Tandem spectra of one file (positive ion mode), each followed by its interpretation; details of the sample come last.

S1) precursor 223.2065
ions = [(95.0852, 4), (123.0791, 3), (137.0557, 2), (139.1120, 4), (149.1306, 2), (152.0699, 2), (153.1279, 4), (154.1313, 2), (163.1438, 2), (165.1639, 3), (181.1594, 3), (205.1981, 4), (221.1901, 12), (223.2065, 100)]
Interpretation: Ion formula C15H27O+; adduct and structure open. RT = 8.1 min

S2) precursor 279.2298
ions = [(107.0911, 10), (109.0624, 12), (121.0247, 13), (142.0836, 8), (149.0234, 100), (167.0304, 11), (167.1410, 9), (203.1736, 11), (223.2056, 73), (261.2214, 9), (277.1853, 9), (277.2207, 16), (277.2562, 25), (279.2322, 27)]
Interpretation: Ion formula probably C18H31O2+. A better scan would help confirm this. Much of the strong signal is not assigned to this ion. RT = 8.3 min

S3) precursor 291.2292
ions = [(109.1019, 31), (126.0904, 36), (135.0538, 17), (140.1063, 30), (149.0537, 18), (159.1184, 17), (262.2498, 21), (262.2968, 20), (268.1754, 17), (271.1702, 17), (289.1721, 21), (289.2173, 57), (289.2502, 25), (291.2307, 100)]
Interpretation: By mass alone: 109.1019 C8H13+. RT = 8.3 min

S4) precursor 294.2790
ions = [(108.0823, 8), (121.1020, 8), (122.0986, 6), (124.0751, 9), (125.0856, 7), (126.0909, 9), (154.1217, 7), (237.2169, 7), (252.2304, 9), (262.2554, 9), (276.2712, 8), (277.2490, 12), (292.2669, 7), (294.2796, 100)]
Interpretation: Ion formula probably C19H36NO+. RT = 8.3 min

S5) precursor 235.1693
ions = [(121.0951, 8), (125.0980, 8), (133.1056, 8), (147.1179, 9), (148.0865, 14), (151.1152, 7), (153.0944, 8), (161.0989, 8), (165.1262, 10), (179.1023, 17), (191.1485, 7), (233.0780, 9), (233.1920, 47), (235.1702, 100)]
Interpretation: Ion formula probably C15H23O2+. RT = 8.3 min

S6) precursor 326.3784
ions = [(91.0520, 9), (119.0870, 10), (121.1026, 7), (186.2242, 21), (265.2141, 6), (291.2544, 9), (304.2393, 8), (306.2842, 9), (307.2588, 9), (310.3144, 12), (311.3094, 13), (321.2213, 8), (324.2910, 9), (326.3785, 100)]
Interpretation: Ion formula probably C22H48N+. RT = 8.3 min

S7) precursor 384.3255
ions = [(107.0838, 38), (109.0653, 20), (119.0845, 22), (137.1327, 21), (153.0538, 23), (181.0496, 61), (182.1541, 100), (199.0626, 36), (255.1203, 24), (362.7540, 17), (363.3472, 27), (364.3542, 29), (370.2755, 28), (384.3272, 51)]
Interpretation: By mass alone: 137.1327 C10H17+. RT = 8.4 min

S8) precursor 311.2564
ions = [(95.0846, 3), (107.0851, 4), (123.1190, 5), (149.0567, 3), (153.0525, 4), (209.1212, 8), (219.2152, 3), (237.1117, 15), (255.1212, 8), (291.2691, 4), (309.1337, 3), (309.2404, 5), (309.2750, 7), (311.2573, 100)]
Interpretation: Ion formula probably C19H35O3+. The call may need more than this one scan. RT = 8.5 min

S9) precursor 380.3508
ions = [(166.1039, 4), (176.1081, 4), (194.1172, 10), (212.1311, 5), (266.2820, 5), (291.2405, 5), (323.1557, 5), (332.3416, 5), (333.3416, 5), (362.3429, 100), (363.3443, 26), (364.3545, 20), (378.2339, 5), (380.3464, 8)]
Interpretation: Ion formula probably C24H46NO2+. RT = 8.5 min.
Annotated peaks: m/z 362.3429 C24H44NO+ loss of H2O

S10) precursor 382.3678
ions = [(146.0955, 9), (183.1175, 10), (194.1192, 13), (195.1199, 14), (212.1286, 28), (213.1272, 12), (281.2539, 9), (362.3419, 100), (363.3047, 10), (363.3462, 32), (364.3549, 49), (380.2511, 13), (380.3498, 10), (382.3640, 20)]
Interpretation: Ion formula probably C24H48NO2+. RT = 8.6 min

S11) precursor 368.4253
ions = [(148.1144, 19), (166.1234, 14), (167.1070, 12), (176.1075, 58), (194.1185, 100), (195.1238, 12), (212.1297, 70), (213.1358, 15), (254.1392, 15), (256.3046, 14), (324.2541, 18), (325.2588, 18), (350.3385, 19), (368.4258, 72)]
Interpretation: Ion formula probably C25H54N+. Much of the strong signal is not assigned to this ion. RT = 8.7 min

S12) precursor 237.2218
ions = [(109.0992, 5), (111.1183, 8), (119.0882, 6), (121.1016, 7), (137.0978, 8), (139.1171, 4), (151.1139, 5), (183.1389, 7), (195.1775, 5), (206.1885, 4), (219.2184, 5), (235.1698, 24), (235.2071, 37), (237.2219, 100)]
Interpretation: Ion formula probably C16H29O+. RT = 8.7 min

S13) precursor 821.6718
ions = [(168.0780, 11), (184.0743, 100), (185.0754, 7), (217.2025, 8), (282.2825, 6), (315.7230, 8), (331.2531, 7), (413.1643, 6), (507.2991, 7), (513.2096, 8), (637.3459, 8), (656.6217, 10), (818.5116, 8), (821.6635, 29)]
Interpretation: Tentatively the lipid PC 37:0 (C45H90NO8P, [M+NH4]+). RT = 8.8 min.
Annotated peaks: m/z 184.0743 C5H15NO4P+; m/z 168.0780 C5H15NO3P+

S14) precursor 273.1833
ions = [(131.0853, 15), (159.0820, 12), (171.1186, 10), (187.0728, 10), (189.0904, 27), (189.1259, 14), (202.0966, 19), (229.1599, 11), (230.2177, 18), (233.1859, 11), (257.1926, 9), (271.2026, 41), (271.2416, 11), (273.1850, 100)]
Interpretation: Ion formula probably C18H25O2+. The call may need more than this one scan. RT = 8.8 min

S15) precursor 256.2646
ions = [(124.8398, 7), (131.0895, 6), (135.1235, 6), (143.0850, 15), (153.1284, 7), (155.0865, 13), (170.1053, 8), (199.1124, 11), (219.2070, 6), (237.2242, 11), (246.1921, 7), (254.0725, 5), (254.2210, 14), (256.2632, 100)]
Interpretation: Ion formula probably C16H34NO+. A better scan would help confirm this. RT = 8.9 min

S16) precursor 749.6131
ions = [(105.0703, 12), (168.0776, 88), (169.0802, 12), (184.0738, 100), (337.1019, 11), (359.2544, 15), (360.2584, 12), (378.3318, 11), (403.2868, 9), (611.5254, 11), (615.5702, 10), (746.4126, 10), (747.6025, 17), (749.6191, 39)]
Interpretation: Tentatively the lipid PC O-33:1 (C41H82NO7P, [M+NH4]+). RT = 9.1 min.
Annotated peaks: m/z 749.6191 precursor; m/z 184.0738 C5H15NO4P+; m/z 168.0776 C5H15NO3P+; m/z 105.0703 C8H9+

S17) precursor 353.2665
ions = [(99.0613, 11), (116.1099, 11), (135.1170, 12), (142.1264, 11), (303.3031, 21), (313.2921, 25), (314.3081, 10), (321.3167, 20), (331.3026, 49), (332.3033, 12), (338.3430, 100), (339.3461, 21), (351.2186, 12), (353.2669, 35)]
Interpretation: By mass alone: 135.1170 C10H15+. RT = 9.1 min

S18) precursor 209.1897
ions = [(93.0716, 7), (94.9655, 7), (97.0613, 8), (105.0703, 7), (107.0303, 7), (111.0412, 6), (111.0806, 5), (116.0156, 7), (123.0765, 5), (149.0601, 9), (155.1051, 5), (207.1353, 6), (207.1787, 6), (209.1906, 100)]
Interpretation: Ion formula C14H25O+; adduct and structure open. A better scan would help confirm this. RT = 9.2 min

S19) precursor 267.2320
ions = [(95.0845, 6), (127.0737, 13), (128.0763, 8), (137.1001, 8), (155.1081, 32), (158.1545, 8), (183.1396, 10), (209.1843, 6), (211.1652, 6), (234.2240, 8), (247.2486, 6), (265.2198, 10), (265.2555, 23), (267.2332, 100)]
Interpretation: Ion formula C17H31O2+; adduct and structure open. RT = 9.2 min

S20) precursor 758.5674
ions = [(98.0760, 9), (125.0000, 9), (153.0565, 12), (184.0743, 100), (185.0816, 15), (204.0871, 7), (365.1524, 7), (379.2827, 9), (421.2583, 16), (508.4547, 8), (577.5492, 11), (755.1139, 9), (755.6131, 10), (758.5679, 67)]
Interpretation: Ion C42H81NO8P+, likely [M+H]+ of C42H80NO8P; structure open. RT = 9.2 min.
Annotated peaks: m/z 758.5679 precursor; m/z 379.2827 C23H39O4+; m/z 204.0871 C8H14NO5+; m/z 185.0816 C9H13O4+; m/z 184.0743 C5H15NO4P+; m/z 125.0000 C2H6O4P+

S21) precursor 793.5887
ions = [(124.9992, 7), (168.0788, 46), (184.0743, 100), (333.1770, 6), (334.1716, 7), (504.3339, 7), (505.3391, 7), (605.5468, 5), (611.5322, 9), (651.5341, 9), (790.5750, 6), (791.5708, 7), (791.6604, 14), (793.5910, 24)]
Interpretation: Tentatively the lipid PC O-38:6 (C46H82NO7P, [M+H]+). The selected precursor is its M+1 isotope peak. RT = 9.4 min

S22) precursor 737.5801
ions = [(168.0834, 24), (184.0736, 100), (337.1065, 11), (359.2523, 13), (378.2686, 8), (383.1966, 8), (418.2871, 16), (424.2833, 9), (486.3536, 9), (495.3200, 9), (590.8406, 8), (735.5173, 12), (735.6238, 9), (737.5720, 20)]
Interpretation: Ion formula probably C39H82N2O8P+. RT = 9.4 min.
Annotated peaks: m/z 495.3200 C23H48N2O7P+; m/z 486.3536 C23H53NO7P+; m/z 424.2833 C20H43NO6P+; m/z 184.0736 C5H15NO4P+

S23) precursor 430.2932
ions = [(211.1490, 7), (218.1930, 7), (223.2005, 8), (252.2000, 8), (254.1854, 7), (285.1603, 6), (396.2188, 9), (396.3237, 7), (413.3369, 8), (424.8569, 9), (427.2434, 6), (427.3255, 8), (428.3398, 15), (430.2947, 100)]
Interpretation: Ion formula probably C24H41NNaO4+. This ion alone may not settle the call. RT = 9.5 min

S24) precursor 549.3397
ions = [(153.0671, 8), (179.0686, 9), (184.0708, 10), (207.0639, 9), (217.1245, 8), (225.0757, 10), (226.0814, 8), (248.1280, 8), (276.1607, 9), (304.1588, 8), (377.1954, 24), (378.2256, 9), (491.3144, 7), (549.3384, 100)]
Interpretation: Not annotated. RT = 9.5 min

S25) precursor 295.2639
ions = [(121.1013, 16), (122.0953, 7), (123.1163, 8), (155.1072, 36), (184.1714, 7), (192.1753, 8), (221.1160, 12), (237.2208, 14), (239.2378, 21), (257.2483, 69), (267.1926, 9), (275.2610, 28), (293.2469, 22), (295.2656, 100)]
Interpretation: Ion formula probably C19H35O2+. RT = 9.6 min.
Annotated peaks: m/z 295.2656 precursor; m/z 257.2483 C16H33O2+ loss of C3H2; m/z 239.2378 C16H31O+ loss of C3H4O; m/z 237.2208 C16H29O+ loss of C3H6O; m/z 155.1072 C9H15O2+ loss of C10H20; m/z 123.1163 C9H15+ loss of C10H20O2; m/z 121.1013 C9H13+ loss of C10H22O2

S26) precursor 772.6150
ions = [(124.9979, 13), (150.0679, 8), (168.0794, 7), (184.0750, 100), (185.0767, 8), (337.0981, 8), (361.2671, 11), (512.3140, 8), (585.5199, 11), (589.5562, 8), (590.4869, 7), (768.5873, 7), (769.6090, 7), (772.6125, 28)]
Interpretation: Tentatively the lipid PC O-36:2 (C44H86NO7P, [M+H]+). RT = 9.7 min.
Annotated peaks: m/z 589.5562 C39H73O3+ loss of C5H14NO4P; m/z 168.0794 C5H15NO3P+

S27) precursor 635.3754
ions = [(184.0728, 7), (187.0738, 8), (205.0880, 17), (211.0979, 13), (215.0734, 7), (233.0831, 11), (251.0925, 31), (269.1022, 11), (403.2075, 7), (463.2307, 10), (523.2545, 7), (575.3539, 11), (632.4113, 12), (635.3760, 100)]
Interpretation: Losses from the precursor: C2H4O2 to 575.3539. RT = 9.9 min

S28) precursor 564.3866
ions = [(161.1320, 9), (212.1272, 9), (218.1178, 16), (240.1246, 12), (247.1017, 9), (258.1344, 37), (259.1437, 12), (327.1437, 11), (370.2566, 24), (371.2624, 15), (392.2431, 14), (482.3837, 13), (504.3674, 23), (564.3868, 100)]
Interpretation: Losses from the precursor: C2H4O2 to 504.3674. RT = 10.0 min

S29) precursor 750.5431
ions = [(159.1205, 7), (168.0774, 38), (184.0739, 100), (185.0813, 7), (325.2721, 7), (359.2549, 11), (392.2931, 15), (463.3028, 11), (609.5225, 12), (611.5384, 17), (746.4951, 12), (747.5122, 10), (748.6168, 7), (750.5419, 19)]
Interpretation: Ion formula probably C43H77NO7P+. RT = 10.1 min.
Annotated peaks: m/z 750.5419 precursor; m/z 611.5384 C41H71O3+ loss of C2H6NO4P; m/z 325.2721 C20H37O3+; m/z 185.0813 C9H13O4+; m/z 184.0739 C5H15NO4P+; m/z 168.0774 C5H15NO3P+

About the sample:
Organism: Tunicata
MS platform: Bruker Maxis qTOF
Preparation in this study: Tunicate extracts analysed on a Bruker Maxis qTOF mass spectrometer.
Method: Bruker Maxis qTOF
Material: tunicate extract
Setting: South Africa marine collection
Dataset: South African Tunicate Collection
